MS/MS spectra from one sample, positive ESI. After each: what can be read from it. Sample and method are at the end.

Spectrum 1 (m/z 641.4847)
# dominant (over 33%)
133.0858 [C6H13O3+],255.2311 [C16H31O2+],641.4854 [precursor]
# intermediate (8 to 33%)
89.0594 [C4H9O2+],177.1116 [C8H17O4+],256.2354,459.2857,625.4536 [C32H65O11+ (CH4 lost)]
# minor (up to 8%)
183.2117,221.1361,227.2380,271.2626 [C17H35O2+],315.2919,639.3707
Annotation: C33H69O11+; most likely C33H68O11 as [M+H]+. No structure assigned. Likely class: Organooxygen compounds. Estimated probability 0.85. RT = 6.9 min.
Candidates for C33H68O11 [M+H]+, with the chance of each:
C13-Alcohol-10-ethoxylate, CCCCCCCCCCCCCOCCOCCOCCOCCOCCOCCOCCOCCOCCOCCO: 0.46
none of these: 0.54

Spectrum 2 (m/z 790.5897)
# dominant (over 33%)
790.5906 [precursor]
# intermediate (8 to 33%)
89.0599 [C4H9O2+],133.0856 [C6H13O3+],177.1115 [C8H17O4+]
# minor (up to 8%)
85.1013 [C6H13+],117.0908 [C6H13O2+],127.1469 [C9H19+],134.0918,183.2083,221.1364,271.2606,773.5580 [C39H81O14+ (NH3 lost)],774.5645,788.5302
Annotation: C39H84NO14+; most likely C39H80O14 as [M+NH4]+. No structure assigned. Likely class: Organooxygen compounds. Estimated probability 0.90. RT = 6.8 min.
Candidates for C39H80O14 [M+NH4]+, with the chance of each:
CCCCCCCCCCCCCOCCOCCOCCOCCOCCOCCOCCOCCOCCOCCOCCOCCOCCO: 0.37
CC(C)CCCCCCCCCCOCCOCCOCCOCCOCCOCCOCCOCCOCCOCCOCCOCCOCCO: 0.06
none of these: 0.57

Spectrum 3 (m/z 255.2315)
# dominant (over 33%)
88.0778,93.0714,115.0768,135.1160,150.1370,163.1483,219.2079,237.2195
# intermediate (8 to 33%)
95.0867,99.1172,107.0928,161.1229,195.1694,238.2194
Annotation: The ion is C16H31O2+. RT = 7.1 min

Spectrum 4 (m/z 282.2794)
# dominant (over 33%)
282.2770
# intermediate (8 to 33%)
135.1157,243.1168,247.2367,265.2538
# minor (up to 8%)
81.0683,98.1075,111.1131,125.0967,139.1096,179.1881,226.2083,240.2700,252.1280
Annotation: Tentative composition C18H36NO+. RT = 7.2 min

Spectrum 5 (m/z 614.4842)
# dominant (over 33%)
614.4847 [precursor]
# intermediate (8 to 33%)
89.0596 [C4H9O2+],133.0859 [C6H13O3+],177.1119 [C8H17O4+],597.4564 [C31H65O10+ (NH3 lost)],598.4590
# minor (up to 8%)
85.1017 [C6H13+],117.0901 [C6H13O2+],183.2089,221.1397,271.2629 [C17H35O2+],315.2918,415.2502,599.4706
Annotation: [M+NH4]+ of C31H64O10; a weak lead is CCCCCCCCCCCCCOCCOCCOCCOCCOCCOCCOCCOCCOCCO or something close to it. Likely class: Organooxygen compounds. Estimated probability 0.51. RT = 6.9 min.
Candidates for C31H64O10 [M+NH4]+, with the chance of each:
CCCCCCCCCCCCCOCCOCCOCCOCCOCCOCCOCCOCCOCCO: 0.37
CC(C)CCCCCCCCCCOCCOCCOCCOCCOCCOCCOCCOCCOCCO: 0.06
CCCCCCCCCCC(C)COCCOCCOCCOCCOCCOCCOCCOCCOCCO: 0.04
none of these: 0.53

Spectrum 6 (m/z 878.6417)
# dominant (over 33%)
878.6395 [precursor]
# intermediate (8 to 33%)
89.0599 [C4H9O2+],133.0859 [C6H13O3+]
# minor (up to 8%)
85.1010 [C6H13+],87.0435 [C4H7O2+],117.0928,161.1158,177.1102,183.2103 [C13H27+],221.1389 [C10H21O5+],271.2687,861.6175,862.6182,863.6205
Annotation: Tentative composition C43H92NO16+. A better scan would help confirm this. Estimated probability 0.73. RT = 6.8 min.
Candidates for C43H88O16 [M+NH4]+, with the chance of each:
CCCCCCCCCCCCCOCCOCCOCCOCCOCCOCCOCCOCCOCCOCCOCCOCCOCCOCCOCCO: 0.30
none of these: 0.70

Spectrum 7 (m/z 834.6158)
# dominant (over 33%)
834.6137 [precursor]
# intermediate (8 to 33%)
89.0603 [C4H9O2+],133.0855 [C6H13O3+],177.1120 [C8H17O4+]
# minor (up to 8%)
85.1020,117.0911 [C6H13O2+],127.1475 [C9H19+],134.0915,175.0975,183.2085,271.2626 [C17H35O2+],779.4198,817.5846 [C41H85O15+ (NH3 lost)],818.5906
Annotation: Tentative composition C41H88NO15+. Estimated probability 0.68. RT = 6.8 min.
Candidates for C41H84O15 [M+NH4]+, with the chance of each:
CCCCCCCCCCCCCOCCOCCOCCOCCOCCOCCOCCOCCOCCOCCOCCOCCOCCOCCO: 0.32
CC(C)CCCCCCCCCCOCCOCCOCCOCCOCCOCCOCCOCCOCCOCCOCCOCCOCCOCCO: 0.05
none of these: 0.63

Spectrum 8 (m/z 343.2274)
# dominant (over 33%)
95.0855 [C7H11+],109.1002 [C8H13+],151.0384 [C8H7O3+],325.2176,343.2262 [precursor]
# intermediate (8 to 33%)
81.0702 [C6H9+],123.1156 [C9H15+],147.0804 [C10H11O+],175.0784,179.0728,191.0696 [C11H11O3+],283.2617,297.2213 [C21H29O+ (CH2O2 lost)],326.2205
Annotation: [M+H]+ of C22H30O3; probably C=CCC=CCC=CCCCCCCCc1cccc(O)c1C(=O)O or a near isomer. Estimated probability 0.88. RT = 7.3 min.
Candidates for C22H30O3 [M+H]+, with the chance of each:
C=CCC=CCC=CCCCCCCCc1cccc(O)c1C(=O)O: 0.88
none of these: 0.12

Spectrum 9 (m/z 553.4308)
# dominant (over 33%)
89.0600 [C4H9O2+],255.2317 [C16H31O2+]
# intermediate (8 to 33%)
133.0855 [C6H13O3+],177.1134,256.2363,371.2256 [C16H35O9+],537.3950,553.4302 [precursor]
# minor (up to 8%)
85.1012 [C6H13+],178.1128,271.2589,315.2886 [C19H39O3+],327.2020 [C14H31O8+],538.4058
Annotation: C29H61O9+; most likely C29H60O9 as [M+H]+. No structure assigned. Likely class: Organooxygen compounds. Estimated probability 0.74. RT = 6.9 min.
Candidates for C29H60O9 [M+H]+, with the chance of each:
CCCCCCCCCCCCCOCCOCCOCCOCCOCCOCCOCCOCCO: 0.42
none of these: 0.58

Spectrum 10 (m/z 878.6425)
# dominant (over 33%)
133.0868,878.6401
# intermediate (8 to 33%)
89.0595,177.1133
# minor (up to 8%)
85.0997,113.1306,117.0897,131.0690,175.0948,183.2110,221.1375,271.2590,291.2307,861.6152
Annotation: Tentative composition C43H92NO16+. A better scan would help confirm this. RT = 6.8 min

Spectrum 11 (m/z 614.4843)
# dominant (over 33%)
597.4559 [C31H65O10+ (NH3 lost)],614.4847 [precursor]
# intermediate (8 to 33%)
89.0591 [C4H9O2+],133.0855 [C6H13O3+],177.1117 [C8H17O4+],598.4663
# minor (up to 8%)
85.1010 [C6H13+],113.1317 [C8H17+],117.0911 [C6H13O2+],131.0685,183.2115,221.1323 [C17H17+],315.2883 [C19H39O3+],415.2547 [C18H39O10+]
Annotation: [M+NH4]+ of C31H64O10; a weak lead is CCCCCCCCCCCCCOCCOCCOCCOCCOCCOCCOCCOCCOCCO or something close to it. Likely class: Organooxygen compounds. Estimated probability 0.51. RT = 6.9 min.
Candidates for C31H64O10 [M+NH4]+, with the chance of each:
CCCCCCCCCCCCCOCCOCCOCCOCCOCCOCCOCCOCCOCCO: 0.37
CC(C)CCCCCCCCCCOCCOCCOCCOCCOCCOCCOCCOCCOCCO: 0.06
CCCCCCCCCCC(C)COCCOCCOCCOCCOCCOCCOCCOCCOCCO: 0.04
none of these: 0.53

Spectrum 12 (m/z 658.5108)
# dominant (over 33%)
658.5108 [precursor]
# intermediate (8 to 33%)
89.0602 [C4H9O2+],133.0854 [C6H13O3+],177.1117 [C8H17O4+],641.4840 [C33H69O11+ (NH3 lost)]
# minor (up to 8%)
85.1002 [C6H13+],87.0426,117.0904 [C6H13O2+],183.2099 [C13H27+],221.1396 [C13H19NO2+•],227.2361 [C15H31O+],459.2822,642.4855,643.4936
Annotation: [M+NH4]+ of C33H68O11; a weak lead is C13-Alcohol-10-ethoxylate, CCCCCCCCCCCCCOCCOCCOCCOCCOCCOCCOCCOCCOCCOCCO or something close to it. Likely class: Organooxygen compounds. Estimated probability 0.52. RT = 6.9 min.
Candidates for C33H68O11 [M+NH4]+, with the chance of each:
C13-Alcohol-10-ethoxylate, CCCCCCCCCCCCCOCCOCCOCCOCCOCCOCCOCCOCCOCCOCCO: 0.40
CC(C)CCCCCCCCCCOCCOCCOCCOCCOCCOCCOCCOCCOCCOCCO: 0.07
none of these: 0.53

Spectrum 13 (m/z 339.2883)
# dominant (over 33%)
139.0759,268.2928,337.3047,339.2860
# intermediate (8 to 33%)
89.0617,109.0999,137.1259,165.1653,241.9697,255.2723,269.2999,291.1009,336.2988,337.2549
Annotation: The ion is C21H39O3+. A better scan would help confirm this. RT = 7.2 min

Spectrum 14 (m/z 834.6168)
# dominant (over 33%)
834.6174 [precursor]
# intermediate (8 to 33%)
89.0599 [C4H9O2+],133.0857 [C6H13O3+],177.1111 [C8H17O4+]
# minor (up to 8%)
85.1019 [C6H13+],87.0444 [C4H7O2+],113.1317 [C8H17+],117.0917 [C6H13O2+],183.2112 [C13H27+],227.2395,271.2640,315.2880 [C19H39O3+],817.5887 [C41H85O15+ (NH3 lost)],818.5969
Annotation: [M+NH4]+ of C41H84O15; a weak lead is CCCCCCCCCCCCCOCCOCCOCCOCCOCCOCCOCCOCCOCCOCCOCCOCCOCCOCCO or something close to it. Likely class: Organooxygen compounds. Estimated probability 0.51. RT = 6.8 min.
Candidates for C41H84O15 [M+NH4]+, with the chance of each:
CCCCCCCCCCCCCOCCOCCOCCOCCOCCOCCOCCOCCOCCOCCOCCOCCOCCOCCO: 0.37
CC(C)CCCCCCCCCCOCCOCCOCCOCCOCCOCCOCCOCCOCCOCCOCCOCCOCCOCCO: 0.05
none of these: 0.58

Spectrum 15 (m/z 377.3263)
# dominant (over 33%)
89.0588,133.0853,195.1219 [C8H19O5+],377.3263 [precursor]
# intermediate (8 to 33%)
95.0873,127.1459,151.0947,177.1133,178.1167,183.1745 [C12H23O+],207.1994,255.2275,356.6649,375.2643
Annotation: C21H45O5+; most likely C21H44O5 as [M+H]+. No structure assigned. Likely class: Organooxygen compounds. Estimated probability 0.83. RT = 7.0 min.
Candidates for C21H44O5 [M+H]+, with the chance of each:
2-[2-[2-(2-tridecoxyethoxy)ethoxy]ethoxy]ethanol, CCCCCCCCCCCCCOCCOCCOCCOCCO: 0.38
2-[2-[2-(2-tridecan-6-yloxyethoxy)ethoxy]ethoxy]ethanol, CCCCCCCC(CCCCC)OCCOCCOCCOCCO: 0.05
2-[2-[2-(2-tridecan-7-yloxyethoxy)ethoxy]ethoxy]ethanol, CCCCCCC(CCCCCC)OCCOCCOCCOCCO: 0.05
2-[2-[2-(2-tridecan-5-yloxyethoxy)ethoxy]ethoxy]ethanol, CCCCCCCCC(CCCC)OCCOCCOCCOCCO: 0.04
none of these: 0.48

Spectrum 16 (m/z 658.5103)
# dominant (over 33%)
658.5098 [precursor]
# intermediate (8 to 33%)
89.0591 [C4H9O2+],133.0847 [C6H13O3+],177.1128 [C8H17O4+],641.4828 [C33H69O11+ (NH3 lost)]
# minor (up to 8%)
85.1007 [C6H13+],99.1169 [C7H15+],117.0905 [C6H13O2+],183.2133,221.1363,271.2561,315.2923,459.2837,642.4833
Annotation: [M+NH4]+ of C33H68O11; a weak lead is C13-Alcohol-10-ethoxylate, CCCCCCCCCCCCCOCCOCCOCCOCCOCCOCCOCCOCCOCCOCCO or something close to it. Likely class: Organooxygen compounds. Estimated probability 0.52. RT = 6.9 min.
Candidates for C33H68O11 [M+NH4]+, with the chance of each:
C13-Alcohol-10-ethoxylate, CCCCCCCCCCCCCOCCOCCOCCOCCOCCOCCOCCOCCOCCOCCO: 0.40
CC(C)CCCCCCCCCCOCCOCCOCCOCCOCCOCCOCCOCCOCCOCCO: 0.07
none of these: 0.53

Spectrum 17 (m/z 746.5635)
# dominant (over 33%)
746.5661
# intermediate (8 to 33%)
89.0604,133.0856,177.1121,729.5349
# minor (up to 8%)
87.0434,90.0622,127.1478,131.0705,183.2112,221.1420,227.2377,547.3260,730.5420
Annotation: Mass differences fit NH3 to 729.5349. Fragments with one fitting formula: 133.0856 C6H13O3+, 131.0705 C6H11O3+, 127.1478 C9H19+, 87.0434 C4H7O2+. RT = 6.8 min

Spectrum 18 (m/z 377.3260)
# dominant (over 33%)
89.0596,133.0844,195.1228 [C8H19O5+],377.3276 [precursor]
# intermediate (8 to 33%)
85.1032,95.0850 [C7H11+],116.0774,127.1466,151.0962 [C6H15O4+],177.1115,196.1311,217.1879,255.2324,299.6728
Annotation: [M+H]+ of C21H44O5; a weak lead is 2-[2-[2-(2-tridecoxyethoxy)ethoxy]ethoxy]ethanol, CCCCCCCCCCCCCOCCOCCOCCOCCO or something close to it. Likely class: Organooxygen compounds. A better scan would help confirm this. Estimated probability 0.56. RT = 7.0 min.
Candidates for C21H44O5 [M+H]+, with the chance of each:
2-[2-[2-(2-tridecoxyethoxy)ethoxy]ethoxy]ethanol, CCCCCCCCCCCCCOCCOCCOCCOCCO: 0.56
none of these: 0.44

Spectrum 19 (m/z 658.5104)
# dominant (over 33%)
658.5092 [precursor]
# intermediate (8 to 33%)
89.0595 [C4H9O2+],133.0855 [C6H13O3+],641.4825 [C33H69O11+ (NH3 lost)]
# minor (up to 8%)
85.1013 [C6H13+],117.0911 [C6H13O2+],177.1120 [C8H17O4+],183.2088,221.1364,265.1630 [C12H25O6+],271.2616 [C17H35O2+],459.2771 [C20H43O11+],642.4878,643.4855
Annotation: [M+NH4]+ of C33H68O11; a weak lead is C13-Alcohol-10-ethoxylate, CCCCCCCCCCCCCOCCOCCOCCOCCOCCOCCOCCOCCOCCOCCO or something close to it. Likely class: Organooxygen compounds. Estimated probability 0.52. RT = 6.9 min.
Candidates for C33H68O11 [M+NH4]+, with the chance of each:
C13-Alcohol-10-ethoxylate, CCCCCCCCCCCCCOCCOCCOCCOCCOCCOCCOCCOCCOCCOCCO: 0.40
CC(C)CCCCCCCCCCOCCOCCOCCOCCOCCOCCOCCOCCOCCOCCO: 0.07
none of these: 0.53

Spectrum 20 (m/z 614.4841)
# dominant (over 33%)
614.4838 [precursor]
# intermediate (8 to 33%)
89.0596 [C4H9O2+],133.0858 [C6H13O3+],177.1120 [C8H17O4+],597.4581 [C31H65O10+ (NH3 lost)],598.4640
# minor (up to 8%)
85.1016 [C6H13+],134.0898,183.2119,265.1656,271.2626 [C17H35O2+],315.2889 [C19H39O3+],415.2573,599.4635
Annotation: [M+NH4]+ of C31H64O10; a weak lead is CCCCCCCCCCCCCOCCOCCOCCOCCOCCOCCOCCOCCOCCO or something close to it. Likely class: Organooxygen compounds. Estimated probability 0.51. RT = 6.9 min.
Candidates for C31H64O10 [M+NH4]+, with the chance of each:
CCCCCCCCCCCCCOCCOCCOCCOCCOCCOCCOCCOCCOCCO: 0.37
CC(C)CCCCCCCCCCOCCOCCOCCOCCOCCOCCOCCOCCOCCO: 0.06
CCCCCCCCCCC(C)COCCOCCOCCOCCOCCOCCOCCOCCOCCO: 0.04
none of these: 0.53

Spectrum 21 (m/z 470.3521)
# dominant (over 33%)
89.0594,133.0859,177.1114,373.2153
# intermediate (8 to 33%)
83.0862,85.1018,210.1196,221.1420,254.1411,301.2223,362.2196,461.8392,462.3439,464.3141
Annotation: Fragments with one fitting formula: 133.0859 C6H13O3+, 89.0594 C4H9O2+. RT = 6.8 min

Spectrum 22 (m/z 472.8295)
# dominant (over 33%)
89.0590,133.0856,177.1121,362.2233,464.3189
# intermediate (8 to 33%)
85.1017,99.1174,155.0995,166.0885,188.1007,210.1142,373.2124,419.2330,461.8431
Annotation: Fragments with one fitting formula: 133.0856 C6H13O3+, 99.1174 C7H15+, 89.0590 C4H9O2+, 85.1017 C6H13+. RT = 6.8 min

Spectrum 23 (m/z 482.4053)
# dominant (over 33%)
465.3779 [C25H53O7+ (NH3 lost)],482.4046 [precursor]
# intermediate (8 to 33%)
89.0600,133.0853,165.0907 [C10H13O2+],177.1120,283.1754 [C12H27O7+],466.3828
# minor (up to 8%)
85.1016,134.0905,221.1392,271.2665,445.3623,467.3858
Annotation: C25H56NO7+; most likely C25H52O7 as [M+NH4]+. No structure assigned. Likely class: Organooxygen compounds. Estimated probability 0.89. RT = 7.0 min.
Candidates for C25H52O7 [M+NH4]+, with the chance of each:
CCCCCCCCCCCCCOCCOCCOCCOCCOCCOCCO: 0.33
CC(C)CCCCCCCCCCOCCOCCOCCOCCOCCOCCO: 0.15
none of these: 0.52

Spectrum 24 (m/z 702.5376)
# dominant (over 33%)
702.5375 [precursor]
# intermediate (8 to 33%)
89.0601 [C4H9O2+],133.0861 [C6H13O3+],177.1131,685.5087 [C35H73O12+ (NH3 lost)]
# minor (up to 8%)
85.1018 [C6H13+],113.1316 [C8H17+],117.0920,221.1362,265.1657,348.2874 [C22H38NO2+],377.2675 [C23H37O4+],686.5175,687.5195
Annotation: [M+NH4]+ of C35H72O12; a weak lead is CCCCCCCCCCCCCOCCOCCOCCOCCOCCOCCOCCOCCOCCOCCOCCO or something close to it. Likely class: Organooxygen compounds. Estimated probability 0.51. RT = 6.9 min.
Candidates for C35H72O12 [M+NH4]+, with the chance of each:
CCCCCCCCCCCCCOCCOCCOCCOCCOCCOCCOCCOCCOCCOCCOCCO: 0.41
CC(C)CCCCCCCCCCOCCOCCOCCOCCOCCOCCOCCOCCOCCOCCOCCO: 0.07
none of these: 0.52

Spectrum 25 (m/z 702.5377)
# dominant (over 33%)
702.5384 [precursor]
# intermediate (8 to 33%)
89.0599 [C4H9O2+],133.0854 [C6H13O3+],177.1120 [C8H17O4+],685.5107 [C35H73O12+ (NH3 lost)]
# minor (up to 8%)
85.1017 [C6H13+],87.0437 [C4H7O2+],99.1159 [C7H15+],113.1313 [C8H17+],117.0901 [C6H13O2+],183.2099 [C13H27+],221.1370 [C10H21O5+],686.5108,687.5121
Annotation: [M+NH4]+ of C35H72O12; a weak lead is CCCCCCCCCCCCCOCCOCCOCCOCCOCCOCCOCCOCCOCCOCCOCCO or something close to it. Likely class: Organooxygen compounds. Estimated probability 0.52. RT = 6.8 min.
Candidates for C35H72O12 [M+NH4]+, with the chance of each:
CCCCCCCCCCCCCOCCOCCOCCOCCOCCOCCOCCOCCOCCOCCOCCO: 0.41
CC(C)CCCCCCCCCCOCCOCCOCCOCCOCCOCCOCCOCCOCCOCCOCCO: 0.07
none of these: 0.52

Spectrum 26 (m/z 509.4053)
# dominant (over 33%)
89.0596,133.0857,142.0264 [C6H6O4+•],255.2319 [C16H31O2+],327.1982,369.3531,509.4050 [precursor]
# intermediate (8 to 33%)
127.1482 [C9H19+],161.1314 [C12H17+],177.1117,256.2376,271.2628 [C17H35O2+],370.3531,493.3686
Annotation: Tentative composition C27H57O8+. A better scan would help confirm this. Estimated probability 0.79. RT = 6.9 min.
Candidates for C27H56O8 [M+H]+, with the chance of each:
CCCCCCCCCCCCCOCCOCCOCCOCCOCCOCCOCCO: 0.05
CCCCCCCC(CCCCC)OCCOCCOCCOCCOCCOCCOCCO: 0.03
CCCCC(CCCC)(CCCC)OCCOCCOCCOCCOCCOCCOCCO: 0.03
CC(C)CCCCCCCCCCOCCOCCOCCOCCOCCOCCOCCO: 0.03
CCCCCCCCC(CCCC)OCCOCCOCCOCCOCCOCCOCCO: 0.03
none of these: 0.83

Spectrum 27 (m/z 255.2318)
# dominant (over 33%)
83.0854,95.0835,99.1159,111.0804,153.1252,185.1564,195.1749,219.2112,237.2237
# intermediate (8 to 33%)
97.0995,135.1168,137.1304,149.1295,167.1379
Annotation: The ion is C16H31O2+. RT = 7.1 min

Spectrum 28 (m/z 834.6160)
# dominant (over 33%)
834.6164 [precursor]
# intermediate (8 to 33%)
89.0595 [C4H9O2+],133.0851 [C6H13O3+],177.1116 [C8H17O4+]
# minor (up to 8%)
85.1016 [C6H13+],87.0452,117.0904 [C6H13O2+],141.1636 [C10H21+],183.2102 [C13H27+],221.1370 [C10H21O5+],265.1656,271.2607,817.5856 [C41H85O15+ (NH3 lost)],818.5847 [C40H84NO15+ (CH4 lost)]
Annotation: Tentative composition C41H88NO15+. Estimated probability 0.68. RT = 6.8 min.
Candidates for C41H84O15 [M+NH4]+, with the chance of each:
CCCCCCCCCCCCCOCCOCCOCCOCCOCCOCCOCCOCCOCCOCCOCCOCCOCCOCCO: 0.32
CC(C)CCCCCCCCCCOCCOCCOCCOCCOCCOCCOCCOCCOCCOCCOCCOCCOCCOCCO: 0.05
none of these: 0.63

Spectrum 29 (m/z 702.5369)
# dominant (over 33%)
702.5372 [precursor]
# intermediate (8 to 33%)
89.0598 [C4H9O2+],133.0859 [C6H13O3+],685.5100 [C35H73O12+ (NH3 lost)]
# minor (up to 8%)
85.1012 [C6H13+],113.1325 [C8H17+],117.0907 [C6H13O2+],127.1480 [C9H19+],177.1116 [C8H17O4+],183.2115,221.1369 [C10H21O5+],271.2614 [C17H35O2+],686.5143,687.5145
Annotation: [M+NH4]+ of C35H72O12; a weak lead is CCCCCCCCCCCCCOCCOCCOCCOCCOCCOCCOCCOCCOCCOCCOCCO or something close to it. Likely class: Organooxygen compounds. Estimated probability 0.52. RT = 6.9 min.
Candidates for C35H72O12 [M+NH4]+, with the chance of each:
CCCCCCCCCCCCCOCCOCCOCCOCCOCCOCCOCCOCCOCCOCCOCCO: 0.41
CC(C)CCCCCCCCCCOCCOCCOCCOCCOCCOCCOCCOCCOCCOCCOCCO: 0.07
none of these: 0.52

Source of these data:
Source: Homo sapiens
Mass spectrometer: maXis
Study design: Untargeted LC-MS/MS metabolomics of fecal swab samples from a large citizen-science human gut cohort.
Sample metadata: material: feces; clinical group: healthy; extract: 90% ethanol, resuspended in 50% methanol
Data set: AmericanGut3K dataset
Repository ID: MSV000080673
